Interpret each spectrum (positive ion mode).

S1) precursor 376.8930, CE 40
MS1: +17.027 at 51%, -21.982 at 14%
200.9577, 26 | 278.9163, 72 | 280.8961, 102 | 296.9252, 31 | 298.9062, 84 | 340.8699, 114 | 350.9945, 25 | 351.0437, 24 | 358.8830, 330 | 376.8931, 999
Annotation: Reads as inorganic or metal-containing ion. Estimated probability 0.80. Retention 15.1 min.

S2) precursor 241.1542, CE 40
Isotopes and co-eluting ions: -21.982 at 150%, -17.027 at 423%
125.1074, 735 <C7H13N2+> | 126.0912, 101 <C7H12NO+> | 158.9602, 101 | 171.1128, 999 <C8H15N2O2+ (loss of C4H6O)> | 217.9525, 73 | 235.9630, 262 | 241.1550, 686 <precursor>
Annotation: Ion formula probably C12H21N2O3+. Estimated probability 0.64. Retention 15.1 min.

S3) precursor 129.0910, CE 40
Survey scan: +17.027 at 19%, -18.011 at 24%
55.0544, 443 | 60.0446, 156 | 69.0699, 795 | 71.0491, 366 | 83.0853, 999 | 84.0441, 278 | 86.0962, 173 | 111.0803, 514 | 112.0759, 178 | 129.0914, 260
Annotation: Losses from the precursor: H2O to 111.0803, CH2O2 to 83.0853, C2H4O2 to 69.0699. By mass alone: 111.0803 C7H11O+, 84.0441 C4H6NO+, 83.0853 C6H11+, 71.0491 C4H7O+, 69.0699 C5H9+, 60.0446 C2H6NO+, 55.0544 C4H7+. Commonly read as 84.0441 (glutamate or glutamine fragment), though other structures fit. Retention 15.1 min.

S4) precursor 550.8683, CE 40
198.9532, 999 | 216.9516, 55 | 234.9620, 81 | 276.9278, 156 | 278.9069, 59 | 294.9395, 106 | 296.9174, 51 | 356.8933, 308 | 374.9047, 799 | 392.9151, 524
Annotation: Reads as inorganic or metal-containing ion. Estimated probability 0.80. The spectrum may be mixed. Retention 15.1 min.

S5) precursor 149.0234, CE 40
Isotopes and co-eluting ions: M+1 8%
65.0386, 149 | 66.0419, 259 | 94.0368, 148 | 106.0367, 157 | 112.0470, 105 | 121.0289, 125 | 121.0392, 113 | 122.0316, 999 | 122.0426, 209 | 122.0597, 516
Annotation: Ion formula probably C8H5O3+. May be an in-source fragment. Much of the strong signal is not assigned to this ion. Retention 15.1 min.

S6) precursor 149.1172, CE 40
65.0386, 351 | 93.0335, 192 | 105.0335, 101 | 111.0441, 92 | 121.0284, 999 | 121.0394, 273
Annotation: Ion formula probably C7H17O3+. The spectrum may be mixed. Retention 15.1 min.

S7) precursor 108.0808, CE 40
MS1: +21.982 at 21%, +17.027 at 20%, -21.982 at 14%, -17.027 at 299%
53.0388, 32 <C4H5+ (loss of C3H5N)> | 80.0496, 131 <C5H6N+ (loss of C2H4)> | 93.0574, 56 <C6H7N+•> | 96.0441, 38 | 108.0807, 999 <precursor>
Annotation: C7H10N+; most likely C7H9N as [M+H]+. No structure assigned. Estimated probability 0.86. Retention 15.1 min.
Structure candidates for C7H9N [M+H]+, most likely first: 16% 3-ethylpyridine, CCc1cccnc1 | 10% 2-ethylpyridine, CCc1ccccn1 | 5% 4-Methylaniline, Cc1ccc(N)cc1 | 4% 4-ethylpyridine, CCc1ccncc1 | 3% o-Toluidine, Cc1ccccc1N | 62% none of these

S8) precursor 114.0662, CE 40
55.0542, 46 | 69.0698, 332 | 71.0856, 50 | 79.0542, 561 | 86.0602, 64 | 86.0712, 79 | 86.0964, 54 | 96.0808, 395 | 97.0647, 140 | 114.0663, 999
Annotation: Ion formula C4H8N3O+; adduct and structure open. This ion alone may not settle the call. The spectrum may be mixed. Retention 15.1 min.

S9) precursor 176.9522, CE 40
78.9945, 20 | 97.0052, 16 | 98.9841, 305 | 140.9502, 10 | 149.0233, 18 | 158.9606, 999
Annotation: Reads as inorganic or metal-containing ion. Estimated probability 0.80. The spectrum may be mixed. Retention 15.1 min.

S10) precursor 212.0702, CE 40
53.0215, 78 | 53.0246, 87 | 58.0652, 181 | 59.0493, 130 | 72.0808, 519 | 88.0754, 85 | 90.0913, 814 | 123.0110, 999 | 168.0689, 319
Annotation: By mass alone: 90.0913 C4H12NO+, 88.0754 C4H10NO+, 72.0808 C4H10N+, 59.0493 C3H7O+, 58.0652 C3H8N+. The spectrum may be mixed. Retention 15.2 min.

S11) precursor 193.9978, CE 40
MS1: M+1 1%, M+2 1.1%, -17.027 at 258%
71.0733, 12 | 72.0807, 48 | 98.9841, 145 | 123.0110, 31 | 158.9607, 551 <CH5O5P2+ (loss of H2O + NH3)> | 176.9712, 999 <CH7O6P2+ (loss of NH3)>
Annotation: [M+NH4]+ of CH6O6P2, probably Medronic acid, O=P(O)(O)CP(=O)(O)O. Estimated probability 0.80. Retention 15.2 min.
Structure candidates for CH6O6P2 [M+NH4]+, most likely first: 80% Medronic acid, O=P(O)(O)CP(=O)(O)O | 20% none of these

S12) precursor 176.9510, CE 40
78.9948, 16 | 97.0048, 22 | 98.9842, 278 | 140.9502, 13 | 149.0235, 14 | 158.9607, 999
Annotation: Reads as inorganic or metal-containing ion. Estimated probability 0.80. The spectrum may be mixed. Retention 15.2 min.

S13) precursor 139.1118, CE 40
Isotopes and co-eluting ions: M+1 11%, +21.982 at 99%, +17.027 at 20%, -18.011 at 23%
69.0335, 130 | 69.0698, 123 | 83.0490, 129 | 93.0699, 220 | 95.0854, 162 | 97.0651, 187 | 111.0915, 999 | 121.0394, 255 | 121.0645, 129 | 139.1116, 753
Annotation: Ion formula C9H15O+; adduct and structure open. Retention 15.2 min.

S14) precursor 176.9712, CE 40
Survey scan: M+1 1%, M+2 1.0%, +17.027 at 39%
78.9943, 15 | 97.0050, 26 | 98.9841, 288 | 140.9500, 15 | 149.0233, 14 | 158.9606, 999 <CH5O5P2+ (loss of H2O)> | 176.9711, 464 <precursor>
Annotation: Tentatively Medronic acid, O=P(O)(O)CP(=O)(O)O (CH6O6P2, [M+H]+). Estimated probability 0.51. Retention 15.2 min.
Structure candidates for CH6O6P2 [M+H]+, most likely first: 51% Medronic acid, O=P(O)(O)CP(=O)(O)O | 49% none of these

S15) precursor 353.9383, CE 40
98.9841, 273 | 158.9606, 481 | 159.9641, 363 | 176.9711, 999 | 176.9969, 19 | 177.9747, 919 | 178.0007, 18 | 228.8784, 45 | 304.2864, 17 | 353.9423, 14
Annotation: Reads as inorganic or metal-containing ion. Estimated probability 0.80. Retention 15.2 min.

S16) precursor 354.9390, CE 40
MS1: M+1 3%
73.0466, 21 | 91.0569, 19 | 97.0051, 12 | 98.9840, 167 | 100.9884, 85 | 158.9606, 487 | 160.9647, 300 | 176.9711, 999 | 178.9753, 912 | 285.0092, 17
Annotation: Reads as inorganic or metal-containing ion. Estimated probability 0.80. Retention 15.2 min.

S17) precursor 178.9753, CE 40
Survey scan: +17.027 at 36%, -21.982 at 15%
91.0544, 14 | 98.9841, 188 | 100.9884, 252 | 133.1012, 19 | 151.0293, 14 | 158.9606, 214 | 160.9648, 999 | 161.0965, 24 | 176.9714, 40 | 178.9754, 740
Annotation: Reads as inorganic or metal-containing ion. Estimated probability 0.80. Retention 15.2 min.

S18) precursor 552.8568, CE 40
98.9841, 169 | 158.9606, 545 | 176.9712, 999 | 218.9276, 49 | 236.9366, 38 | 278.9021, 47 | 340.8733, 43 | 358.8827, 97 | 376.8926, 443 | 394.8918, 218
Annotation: Reads as inorganic or metal-containing ion. Estimated probability 0.80. The spectrum may be mixed. Retention 15.2 min.

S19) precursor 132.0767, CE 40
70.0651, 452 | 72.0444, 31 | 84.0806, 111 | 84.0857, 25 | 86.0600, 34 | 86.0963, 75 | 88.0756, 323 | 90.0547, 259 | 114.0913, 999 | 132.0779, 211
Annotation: Ion formula C4H10N3O2+; adduct and structure open. The spectrum may be mixed. Retention 15.2 min.

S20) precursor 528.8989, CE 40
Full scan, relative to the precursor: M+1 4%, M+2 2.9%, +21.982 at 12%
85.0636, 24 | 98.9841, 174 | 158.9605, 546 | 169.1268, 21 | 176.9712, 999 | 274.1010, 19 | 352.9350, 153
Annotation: Reads as inorganic or metal-containing ion. Estimated probability 0.80. Retention 15.2 min.

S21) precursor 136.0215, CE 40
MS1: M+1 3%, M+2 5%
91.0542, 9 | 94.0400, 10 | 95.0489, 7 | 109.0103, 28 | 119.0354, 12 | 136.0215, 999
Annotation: Ion formula C7H6NS+; adduct and structure open. Retention 15.2 min.

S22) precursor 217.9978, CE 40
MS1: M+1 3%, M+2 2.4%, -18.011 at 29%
78.9945, 12 | 97.0050, 17 | 98.9841, 239 | 158.9606, 800 <CH5O5P2+ (loss of C2H5NO)> | 176.9711, 999 <CH7O6P2+ (loss of C2H3N)>
Annotation: Ion formula probably C3H10NO6P2+. Estimated probability 0.68. Retention 15.2 min.

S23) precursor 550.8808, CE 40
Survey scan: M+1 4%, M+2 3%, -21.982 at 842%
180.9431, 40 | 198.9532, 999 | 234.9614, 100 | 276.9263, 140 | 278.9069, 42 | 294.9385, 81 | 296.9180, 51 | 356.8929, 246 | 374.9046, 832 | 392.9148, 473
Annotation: Reads as inorganic or metal-containing ion. Estimated probability 0.80. Retention 15.2 min.

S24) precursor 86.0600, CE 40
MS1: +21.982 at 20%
54.0845, 7 | 58.0652, 9 <C3H8N+ (loss of CO)> | 69.0335, 51 <C4H5O+ (loss of NH3)> | 86.0599, 999 <precursor>
Annotation: C4H8NO+; most likely C4H7NO as [M+H]+. No structure assigned. Estimated probability 0.84. Retention 15.2 min.
Structure candidates, most likely first: 14% gamma-Aminobutyric acid, NCCCC(=O)O as [M+H-H2O]+ | 4% 2-Pyrrolidinone, OC1=NCCC1 as [M+H]+ | 82% none of these

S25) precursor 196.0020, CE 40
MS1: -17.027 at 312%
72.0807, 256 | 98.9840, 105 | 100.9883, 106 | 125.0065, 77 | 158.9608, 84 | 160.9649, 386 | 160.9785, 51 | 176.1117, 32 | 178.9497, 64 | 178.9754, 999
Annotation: Reads as inorganic or metal-containing ion. Estimated probability 0.80. Retention 15.2 min.

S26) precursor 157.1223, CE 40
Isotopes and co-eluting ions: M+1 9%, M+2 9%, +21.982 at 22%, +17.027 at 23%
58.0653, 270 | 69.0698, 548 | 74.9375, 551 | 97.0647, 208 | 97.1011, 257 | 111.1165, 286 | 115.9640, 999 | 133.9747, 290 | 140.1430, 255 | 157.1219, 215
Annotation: C9H17O2+; most likely C9H16O2 as [M+H]+. No structure assigned. Retention 15.2 min.

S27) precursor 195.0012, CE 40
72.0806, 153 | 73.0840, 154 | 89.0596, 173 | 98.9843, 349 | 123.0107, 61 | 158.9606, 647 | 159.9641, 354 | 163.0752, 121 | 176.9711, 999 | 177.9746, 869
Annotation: Ion formula CH10NO6P2+; adduct and structure open. The selected precursor is its M+1 isotope peak. The spectrum may be mixed. Retention 15.2 min.

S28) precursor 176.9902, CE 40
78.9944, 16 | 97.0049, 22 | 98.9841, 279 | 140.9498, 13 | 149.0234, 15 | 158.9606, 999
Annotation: Reads as inorganic or metal-containing ion. Estimated probability 0.80. The spectrum may be mixed. Retention 15.2 min.

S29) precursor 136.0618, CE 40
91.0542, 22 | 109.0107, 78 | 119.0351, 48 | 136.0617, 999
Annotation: Ion formula C5H6N5+; adduct and structure open. The spectrum may be mixed. Retention 15.2 min.

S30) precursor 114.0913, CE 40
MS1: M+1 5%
57.0337, 118 <C3H5O+ (loss of C3H7N)> | 69.0699, 999 <C5H9+ (loss of CH3NO)> | 70.0650, 129 <C4H8N+ (loss of C2H4O)> | 70.0731, 117 | 72.0809, 92 <C4H10N+ (loss of C2H2O)> | 73.0646, 147 <C4H9O+ (loss of C2H3N)> | 80.0576, 370 | 97.0647, 419 <C6H9O+ (loss of NH3)> | 97.0841, 254 | 98.0682, 94
Annotation: C6H12NO+; most likely C6H11NO as [M+H]+. No structure assigned. Estimated probability 0.86. Retention 15.2 min.

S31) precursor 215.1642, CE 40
58.0654, 70 | 71.0493, 82 <C4H7O+> | 73.0647, 91 <C4H9O+> | 90.0913, 73 | 91.0945, 113 | 109.1011, 119 <C8H13+> | 125.0066, 97 | 127.1117, 999 <C8H15O+ (loss of C4H8O2)>
Annotation: C12H23O3+; most likely C12H22O3 as [M+H]+. No structure assigned. Estimated probability 0.76. The spectrum may be mixed. Retention 15.2 min.

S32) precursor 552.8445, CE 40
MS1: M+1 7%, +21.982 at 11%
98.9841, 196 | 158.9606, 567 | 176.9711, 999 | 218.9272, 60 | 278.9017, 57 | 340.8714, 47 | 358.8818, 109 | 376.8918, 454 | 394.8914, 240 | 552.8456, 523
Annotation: Reads as inorganic or metal-containing ion. Estimated probability 0.80. Retention 15.2 min.

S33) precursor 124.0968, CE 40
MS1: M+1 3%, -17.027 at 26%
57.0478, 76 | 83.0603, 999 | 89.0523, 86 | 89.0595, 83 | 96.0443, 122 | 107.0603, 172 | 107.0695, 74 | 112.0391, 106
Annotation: Ion formula probably C4H14NO3+. This ion alone may not settle the call. Retention 15.3 min.

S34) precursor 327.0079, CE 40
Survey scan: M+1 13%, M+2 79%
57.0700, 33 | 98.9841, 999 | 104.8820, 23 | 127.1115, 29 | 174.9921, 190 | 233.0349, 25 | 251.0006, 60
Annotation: Ion formula probably C9H19Cl3O4P+. Estimated probability 0.88. Retention 15.3 min.
Structure candidates for C9H18Cl3O4P [M+H]+, most likely first: 30% Tris(1-chloro-2-propyl)phosphate, CC(CCl)OP(=O)(OC(C)CCl)OC(C)CCl | 4% Tris(2-chloropropyl) phosphate, CC(Cl)COP(=O)(OCC(C)Cl)OCC(C)Cl | 66% none of these

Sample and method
MS platform: Thermo Q Exactive HF-X Orbitrap
Study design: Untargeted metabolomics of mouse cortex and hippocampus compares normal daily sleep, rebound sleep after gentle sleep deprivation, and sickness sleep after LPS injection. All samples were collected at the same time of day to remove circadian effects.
Run type: pooled QC
Method: data-dependent MS/MS, positive mode
Sample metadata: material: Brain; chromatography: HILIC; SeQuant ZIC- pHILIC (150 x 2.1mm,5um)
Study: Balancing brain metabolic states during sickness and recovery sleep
